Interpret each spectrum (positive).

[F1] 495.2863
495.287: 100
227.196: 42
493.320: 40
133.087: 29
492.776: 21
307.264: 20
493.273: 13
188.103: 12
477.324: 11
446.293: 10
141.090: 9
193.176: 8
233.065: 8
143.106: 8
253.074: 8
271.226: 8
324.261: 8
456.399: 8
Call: Low-mass fragments fit 143.106 C8H15O2+. Formula: undetermined. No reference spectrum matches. RT 6.0 min.

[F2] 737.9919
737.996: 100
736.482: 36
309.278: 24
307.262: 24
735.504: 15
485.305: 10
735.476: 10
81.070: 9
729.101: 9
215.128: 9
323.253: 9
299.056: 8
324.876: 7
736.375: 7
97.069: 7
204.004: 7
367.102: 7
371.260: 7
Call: Low-mass fragments fit 81.070 C6H9+. Formula: undetermined. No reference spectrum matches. RT 8.9 min.

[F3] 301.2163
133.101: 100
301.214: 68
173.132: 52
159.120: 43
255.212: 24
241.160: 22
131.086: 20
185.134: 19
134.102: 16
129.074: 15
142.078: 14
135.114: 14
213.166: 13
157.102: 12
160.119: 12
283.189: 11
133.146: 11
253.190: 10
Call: The ion is C20H29O2+. RT 6.3 min.

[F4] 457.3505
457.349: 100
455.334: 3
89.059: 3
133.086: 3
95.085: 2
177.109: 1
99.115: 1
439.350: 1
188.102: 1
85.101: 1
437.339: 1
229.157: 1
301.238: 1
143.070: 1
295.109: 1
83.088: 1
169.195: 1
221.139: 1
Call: Low-mass fragments fit 169.195 C12H25+, 143.070 C7H11O3+, 133.086 C6H13O3+, 95.085 C7H11+, 89.059 C4H9O2+, 85.101 C6H13+. Candidate ion formulas, none certain: C26H49O6+, score 0.12. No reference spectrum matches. RT 6.7 min.

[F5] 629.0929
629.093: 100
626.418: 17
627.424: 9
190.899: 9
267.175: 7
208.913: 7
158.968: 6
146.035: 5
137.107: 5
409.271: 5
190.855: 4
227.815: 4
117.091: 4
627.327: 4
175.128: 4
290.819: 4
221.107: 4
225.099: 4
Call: Low-mass fragments fit 137.107 C8H13N2+, 117.091 C6H13O2+. Formula: undetermined. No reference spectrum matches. RT 9.1 min.

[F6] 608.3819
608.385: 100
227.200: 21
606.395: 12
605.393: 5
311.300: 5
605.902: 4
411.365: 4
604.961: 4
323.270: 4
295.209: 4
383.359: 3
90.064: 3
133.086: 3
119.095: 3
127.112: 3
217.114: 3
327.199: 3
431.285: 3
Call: Low-mass fragments fit 133.086 C6H13O3+, 127.112 C8H15O+. Formula: undetermined. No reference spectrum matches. RT 8.4 min.

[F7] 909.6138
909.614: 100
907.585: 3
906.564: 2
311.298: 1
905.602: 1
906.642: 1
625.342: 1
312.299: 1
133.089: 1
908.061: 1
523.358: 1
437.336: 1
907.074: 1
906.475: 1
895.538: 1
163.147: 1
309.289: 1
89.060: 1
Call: Low-mass fragments fit 163.147 C12H19+, 89.060 C4H9O2+. Formula: undetermined. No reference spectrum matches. RT 7.6 min.

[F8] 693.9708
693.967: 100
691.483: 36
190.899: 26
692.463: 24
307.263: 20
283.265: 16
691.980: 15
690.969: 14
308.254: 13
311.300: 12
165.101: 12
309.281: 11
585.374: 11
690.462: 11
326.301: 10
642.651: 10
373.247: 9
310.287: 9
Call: Formula: undetermined. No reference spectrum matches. RT 8.9 min.
